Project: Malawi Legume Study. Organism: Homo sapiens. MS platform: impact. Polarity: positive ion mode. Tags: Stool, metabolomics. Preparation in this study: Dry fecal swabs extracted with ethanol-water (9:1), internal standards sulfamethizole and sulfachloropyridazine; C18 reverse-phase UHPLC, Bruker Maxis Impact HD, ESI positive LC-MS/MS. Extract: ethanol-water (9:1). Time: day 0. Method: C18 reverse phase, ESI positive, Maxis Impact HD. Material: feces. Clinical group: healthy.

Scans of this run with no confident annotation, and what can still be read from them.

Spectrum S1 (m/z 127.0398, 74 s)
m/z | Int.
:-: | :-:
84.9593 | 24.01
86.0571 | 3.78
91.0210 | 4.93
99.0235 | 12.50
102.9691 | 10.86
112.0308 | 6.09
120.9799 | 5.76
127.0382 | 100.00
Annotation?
Composition C6H7O3+; not identified further. A better scan would help confirm this.

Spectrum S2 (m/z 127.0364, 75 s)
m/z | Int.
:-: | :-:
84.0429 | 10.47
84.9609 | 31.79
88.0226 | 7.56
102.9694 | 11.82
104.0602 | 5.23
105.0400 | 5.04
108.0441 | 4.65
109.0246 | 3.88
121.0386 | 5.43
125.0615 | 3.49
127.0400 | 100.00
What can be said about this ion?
Likely inorganic or metal-containing ion. A better scan would help confirm this. (p = 0.65)

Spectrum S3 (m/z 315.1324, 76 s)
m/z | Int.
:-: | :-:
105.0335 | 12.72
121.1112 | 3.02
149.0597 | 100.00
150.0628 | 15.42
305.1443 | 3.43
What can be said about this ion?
Tentative formulas, best first: C17H19N2O4+ (score 0.15, explains 61%). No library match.

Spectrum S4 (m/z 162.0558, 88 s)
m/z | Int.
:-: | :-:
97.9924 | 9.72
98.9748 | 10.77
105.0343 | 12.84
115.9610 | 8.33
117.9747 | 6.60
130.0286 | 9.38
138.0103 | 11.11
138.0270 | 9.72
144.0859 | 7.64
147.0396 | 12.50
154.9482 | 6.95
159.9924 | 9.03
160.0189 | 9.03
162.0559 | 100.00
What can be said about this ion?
Ion formula probably C9H8NO2+. A better scan would help confirm this.

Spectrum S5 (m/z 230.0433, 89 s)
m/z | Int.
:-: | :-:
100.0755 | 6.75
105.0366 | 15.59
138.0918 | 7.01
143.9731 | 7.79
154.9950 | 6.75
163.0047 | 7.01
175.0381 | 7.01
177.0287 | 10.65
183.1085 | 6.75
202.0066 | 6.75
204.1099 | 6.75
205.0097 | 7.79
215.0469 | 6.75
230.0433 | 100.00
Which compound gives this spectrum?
Composition C10H9NNaO4+; not identified further. This ion alone may not settle the call.

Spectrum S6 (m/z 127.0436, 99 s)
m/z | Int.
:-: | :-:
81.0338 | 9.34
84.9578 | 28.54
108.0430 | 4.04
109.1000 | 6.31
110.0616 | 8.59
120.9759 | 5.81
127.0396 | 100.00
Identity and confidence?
Likely inorganic or metal-containing ion. A better scan would help confirm this. (p = 0.54)

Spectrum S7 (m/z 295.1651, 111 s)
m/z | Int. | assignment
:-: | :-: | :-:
130.0868 | 15.81 | C6H12NO2+ (C9H11NO2 lost)
132.1046 | 7.26 | 
136.0492 | 14.32 | 
136.0758 | 100.00 | C8H10NO+ (C7H13NO3 lost)
137.0790 | 19.65 | 
149.8197 | 8.54 | 
150.0747 | 7.05 | 
166.0482 | 7.48 | 
201.0043 | 7.05 | 
212.9930 | 5.98 | 
232.1279 | 6.41 | 
289.1652 | 5.98 | 
291.0120 | 5.98 | 
295.1675 | 32.69 | C15H23N2O4+ (precursor)
What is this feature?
[M+H]+ of C15H22N2O4; a weak lead is H-Tyr-Ile-OH, CCC(C)C(NC(=O)C(N)Cc1ccc(O)cc1)C(=O)O or something close to it. Class: Carboxylic acids and derivatives. (p = 0.57)

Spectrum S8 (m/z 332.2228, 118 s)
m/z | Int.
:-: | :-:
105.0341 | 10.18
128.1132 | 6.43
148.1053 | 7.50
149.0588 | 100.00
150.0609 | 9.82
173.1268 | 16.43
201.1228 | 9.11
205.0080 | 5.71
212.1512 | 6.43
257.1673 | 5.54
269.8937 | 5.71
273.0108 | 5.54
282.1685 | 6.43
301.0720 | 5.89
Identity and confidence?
Ion formula probably C20H30NO3+.

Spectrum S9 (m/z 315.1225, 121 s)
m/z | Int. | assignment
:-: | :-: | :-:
105.0332 | 13.06 | C7H5O+ benzoyl
106.9027 | 3.11 | 
143.0107 | 3.11 | 
147.9110 | 3.02 | 
149.0603 | 100.00 | C9H9O2+ (piece *CCOC(=O)c1ccccc1)
150.0636 | 10.13 | 
159.1149 | 3.82 | 
187.1036 | 5.42 | 
313.1801 | 3.47 | 
Identity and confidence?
Likely Diethylene glycol dibenzoate, O=C(OCCOCCOC(=O)c1ccccc1)c1ccccc1 (C18H18O5, [M+H]+). A better scan would help confirm this. (p = 0.83).
Structure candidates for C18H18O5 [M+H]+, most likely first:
  Diethylene glycol dibenzoate, O=C(OCCOCCOC(=O)c1ccccc1)c1ccccc1 (0.83)
  none of these (0.17)

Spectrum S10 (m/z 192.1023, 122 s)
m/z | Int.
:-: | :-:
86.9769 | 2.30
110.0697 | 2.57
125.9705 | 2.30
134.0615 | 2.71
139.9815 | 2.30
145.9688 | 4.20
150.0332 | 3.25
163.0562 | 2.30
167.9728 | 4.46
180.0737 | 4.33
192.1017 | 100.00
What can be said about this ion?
Ion formula probably C11H14NO2+. A better scan would help confirm this.

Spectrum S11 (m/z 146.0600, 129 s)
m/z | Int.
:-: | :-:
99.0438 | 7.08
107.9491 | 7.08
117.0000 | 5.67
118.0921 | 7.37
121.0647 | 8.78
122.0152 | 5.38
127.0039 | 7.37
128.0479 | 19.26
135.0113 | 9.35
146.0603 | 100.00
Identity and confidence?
Ion formula probably C9H8NO+.

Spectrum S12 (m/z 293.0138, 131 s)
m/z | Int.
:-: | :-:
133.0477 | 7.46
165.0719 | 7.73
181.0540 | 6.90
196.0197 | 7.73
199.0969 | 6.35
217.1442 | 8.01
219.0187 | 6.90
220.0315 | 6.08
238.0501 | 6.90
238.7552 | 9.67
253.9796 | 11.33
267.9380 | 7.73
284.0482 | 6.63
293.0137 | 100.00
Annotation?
Ion formula probably C9H10N4NaO2S2+. A better scan would help confirm this.

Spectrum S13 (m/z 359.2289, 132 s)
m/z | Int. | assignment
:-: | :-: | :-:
86.0965 | 9.12 | C5H12N+
117.1019 | 15.71 | C5H13N2O+
132.1033 | 12.33 | 
163.0770 | 21.45 | 
197.1258 | 14.53 | 
200.1398 | 13.51 | C9H18N3O2+ (C7H13NO3 lost)
211.1054 | 21.62 | 
228.1350 | 100.00 | C10H18N3O3+ (C6H13NO2 lost)
229.1341 | 9.63 | C14H17N2O+ (C2H14N2O4 lost)
242.1477 | 23.32 | 
243.1360 | 20.10 | C14H17N3O+•
260.1623 | 50.83 | 
342.2073 | 11.99 | 
359.2283 | 83.11 | C16H31N4O5+ (precursor)
Best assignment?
Ion formula probably C16H31N4O5+. (p = 0.85).
Structure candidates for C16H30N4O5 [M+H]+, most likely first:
  Val-Gln-Leu, CC(C)CC(NC(=O)C(CCC(N)=O)NC(=O)C(N)C(C)C)C(=O)O (0.19)
  Val-Gln-Ile, CCC(C)C(NC(=O)C(CCC(N)=O)NC(=O)C(N)C(C)C)C(=O)O (0.19)
  none of these (0.62)

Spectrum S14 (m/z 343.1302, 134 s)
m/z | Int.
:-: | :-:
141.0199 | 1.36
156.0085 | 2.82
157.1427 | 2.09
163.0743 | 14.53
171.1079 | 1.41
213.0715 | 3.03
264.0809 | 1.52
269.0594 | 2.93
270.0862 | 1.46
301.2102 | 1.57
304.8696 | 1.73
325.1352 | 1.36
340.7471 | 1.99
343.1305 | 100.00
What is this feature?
Ion formula probably C18H19N2O5+. A better scan would help confirm this.

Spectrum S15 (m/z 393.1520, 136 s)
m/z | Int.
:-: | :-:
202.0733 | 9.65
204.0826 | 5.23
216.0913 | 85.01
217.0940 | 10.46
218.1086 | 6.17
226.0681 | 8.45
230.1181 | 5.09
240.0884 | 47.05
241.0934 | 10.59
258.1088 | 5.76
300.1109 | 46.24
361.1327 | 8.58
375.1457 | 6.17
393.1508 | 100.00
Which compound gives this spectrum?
Ion formula probably C16H21N6O6+. A better scan would help confirm this.

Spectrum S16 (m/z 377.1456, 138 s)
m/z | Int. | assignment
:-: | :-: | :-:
75.0491 | 3.03 | 
99.0442 | 2.84 | C5H7O2+
115.0341 | 3.13 | 
157.0618 | 4.36 | C6H9N2O3+
170.0651 | 4.27 | 
172.0840 | 6.54 | 
200.0823 | 4.74 | C11H10N3O+ (C6H11NO5 lost)
216.0763 | 10.24 | C11H10N3O2+ (C6H11NO4 lost)
243.0895 | 54.49 | C14H13NO3+•
244.0994 | 5.97 | 
245.0968 | 3.79 | 
315.6640 | 2.94 | 
359.1332 | 7.97 | 
377.1461 | 100.00 | C17H21N4O6+ (precursor)
Annotation?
Tentatively Riboflavin, Cc1cc2nc3c(=O)[nH]c(=O)nc-3n(CC(O)C(O)C(O)CO)c2cc1C (C17H20N4O6, [M+H]+). Class: Pteridines and derivatives. (p = 0.56).
Structure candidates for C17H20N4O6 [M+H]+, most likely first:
  Riboflavin, Cc1cc2nc3c(=O)[nH]c(=O)nc-3n(CC(O)C(O)C(O)CO)c2cc1C (0.56)
  Cc1ccc2c(nc3c(=O)[nH]c(=O)nc-3n2CC(O)C(O)C(O)CO)c1C (0.08)
  C=c1nc2c(c(=O)[nH]1)=Nc1cc(C)c(O)cc1N2CC(O)C(O)C(O)CO (0.04)
  Cc1ccc2nc3c(=O)[nH]c(=O)nc-3n(CC(O)C(O)C(O)CO)c2c1C (0.03)
  none of these (0.29)

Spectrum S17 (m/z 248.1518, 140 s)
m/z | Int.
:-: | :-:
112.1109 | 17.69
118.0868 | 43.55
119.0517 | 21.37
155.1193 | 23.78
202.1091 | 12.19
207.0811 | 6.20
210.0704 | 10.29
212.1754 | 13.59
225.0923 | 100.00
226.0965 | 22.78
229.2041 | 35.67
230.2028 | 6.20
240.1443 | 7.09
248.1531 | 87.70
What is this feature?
Precursor loses HCl to 212.1754, C2H6O to 202.1091. No formula scored well. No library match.

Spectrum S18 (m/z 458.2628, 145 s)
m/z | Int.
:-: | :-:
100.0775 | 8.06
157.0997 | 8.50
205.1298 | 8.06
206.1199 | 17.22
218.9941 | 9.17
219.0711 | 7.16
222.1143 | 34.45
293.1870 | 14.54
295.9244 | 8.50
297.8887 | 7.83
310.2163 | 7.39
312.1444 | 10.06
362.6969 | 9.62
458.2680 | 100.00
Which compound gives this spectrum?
Ion formula probably C25H36N3O5+. A better scan would help confirm this.

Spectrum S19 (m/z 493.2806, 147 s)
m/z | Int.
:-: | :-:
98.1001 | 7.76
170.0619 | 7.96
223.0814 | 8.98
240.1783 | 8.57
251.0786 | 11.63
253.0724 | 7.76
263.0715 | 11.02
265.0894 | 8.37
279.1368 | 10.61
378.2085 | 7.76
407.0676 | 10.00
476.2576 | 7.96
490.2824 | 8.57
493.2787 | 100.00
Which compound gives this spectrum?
Composition C28H37N4O4+; not identified further. A better scan would help confirm this.

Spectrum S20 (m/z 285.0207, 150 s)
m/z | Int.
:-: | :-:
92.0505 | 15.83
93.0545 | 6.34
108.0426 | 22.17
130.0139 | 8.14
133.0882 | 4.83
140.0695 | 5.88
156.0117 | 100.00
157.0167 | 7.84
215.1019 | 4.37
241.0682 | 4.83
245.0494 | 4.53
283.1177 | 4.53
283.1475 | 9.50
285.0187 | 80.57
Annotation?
No formula scored well. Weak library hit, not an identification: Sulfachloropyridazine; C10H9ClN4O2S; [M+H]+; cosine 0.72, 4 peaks.

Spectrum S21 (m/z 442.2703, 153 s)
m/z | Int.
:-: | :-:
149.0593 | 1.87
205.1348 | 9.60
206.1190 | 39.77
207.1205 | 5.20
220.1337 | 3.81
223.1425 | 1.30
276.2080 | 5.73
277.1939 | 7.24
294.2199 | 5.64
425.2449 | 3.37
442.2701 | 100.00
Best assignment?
Likely formula C25H35N3O4 ([M+H]+, ion C25H36N3O4+).

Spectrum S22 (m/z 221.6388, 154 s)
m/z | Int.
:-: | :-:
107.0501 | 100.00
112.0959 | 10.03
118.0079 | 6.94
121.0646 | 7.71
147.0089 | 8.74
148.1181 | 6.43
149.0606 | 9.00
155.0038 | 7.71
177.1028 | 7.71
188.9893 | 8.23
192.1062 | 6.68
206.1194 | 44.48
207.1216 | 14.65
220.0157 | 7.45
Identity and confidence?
No formula scored well. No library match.

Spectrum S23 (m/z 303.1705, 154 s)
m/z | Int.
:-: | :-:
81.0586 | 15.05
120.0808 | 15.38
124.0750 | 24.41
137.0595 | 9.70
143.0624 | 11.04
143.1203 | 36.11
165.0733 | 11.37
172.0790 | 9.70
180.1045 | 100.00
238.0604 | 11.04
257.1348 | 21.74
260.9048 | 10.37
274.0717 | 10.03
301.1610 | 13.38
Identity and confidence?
Ion formula probably C17H23N2O3+. Some main peaks are unassigned, so the spectrum may be mixed.

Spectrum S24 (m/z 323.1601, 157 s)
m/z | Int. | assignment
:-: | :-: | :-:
124.0764 | 17.92 | C7H10NO+ (C9H13NO4 lost)
136.0773 | 15.17 | 
164.0703 | 57.47 | C9H10NO2+ (C7H13NO3 lost)
165.0793 | 5.98 | 
182.0814 | 100.00 | C9H12NO3+ (C7H11NO2 lost)
183.0857 | 9.06 | 
323.1606 | 5.84 | C16H23N2O5+ (precursor)
Which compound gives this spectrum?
Ion formula probably C16H23N2O5+. (p = 0.51)

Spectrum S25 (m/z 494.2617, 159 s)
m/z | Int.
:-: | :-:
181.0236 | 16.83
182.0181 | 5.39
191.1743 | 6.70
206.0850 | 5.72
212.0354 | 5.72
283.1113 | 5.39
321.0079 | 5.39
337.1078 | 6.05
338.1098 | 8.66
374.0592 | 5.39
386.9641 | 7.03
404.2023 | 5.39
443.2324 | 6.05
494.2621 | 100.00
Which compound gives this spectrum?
Ion formula probably C26H37N3NaO5+. This ion alone may not settle the call.

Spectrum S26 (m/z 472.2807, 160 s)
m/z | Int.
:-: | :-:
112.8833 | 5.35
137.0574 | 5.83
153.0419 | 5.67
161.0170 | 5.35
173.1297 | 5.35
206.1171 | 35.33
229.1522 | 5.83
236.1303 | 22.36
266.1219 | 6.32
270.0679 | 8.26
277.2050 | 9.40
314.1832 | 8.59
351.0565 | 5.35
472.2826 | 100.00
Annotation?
Ion formula probably C26H38N3O5+. A better scan would help confirm this.

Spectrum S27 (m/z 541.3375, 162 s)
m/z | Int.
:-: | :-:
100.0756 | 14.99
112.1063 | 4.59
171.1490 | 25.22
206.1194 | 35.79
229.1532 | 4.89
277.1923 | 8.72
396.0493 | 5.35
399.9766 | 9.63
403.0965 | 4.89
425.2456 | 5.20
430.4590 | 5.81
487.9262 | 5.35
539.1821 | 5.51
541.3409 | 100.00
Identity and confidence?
Ion formula probably C30H45N4O5+. A better scan would help confirm this.

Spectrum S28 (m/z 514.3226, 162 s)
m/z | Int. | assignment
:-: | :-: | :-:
86.0972 | 5.29 | C5H12N+
187.0813 | 6.64 | 
187.1087 | 100.00 | C8H15N2O3+
187.1456 | 6.91 | 
188.1134 | 18.84 | 
197.1314 | 6.10 | 
198.1335 | 5.55 | 
215.1367 | 6.77 | 
301.1966 | 5.83 | 
310.2131 | 6.37 | C16H28N3O3+
369.1069 | 5.42 | 
459.2985 | 5.15 | 
506.9776 | 5.01 | 
514.3245 | 30.49 | C24H44N5O7+ (precursor)
What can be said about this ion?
Ion formula probably C24H44N5O7+. A better scan would help confirm this. (p = 0.71)

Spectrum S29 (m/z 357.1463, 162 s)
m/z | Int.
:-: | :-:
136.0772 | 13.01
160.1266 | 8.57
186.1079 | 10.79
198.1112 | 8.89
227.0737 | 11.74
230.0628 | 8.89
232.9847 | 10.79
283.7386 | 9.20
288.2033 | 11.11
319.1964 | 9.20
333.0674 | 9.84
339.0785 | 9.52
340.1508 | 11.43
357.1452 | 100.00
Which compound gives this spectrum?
Ion formula probably C19H21N2O5+. A better scan would help confirm this.
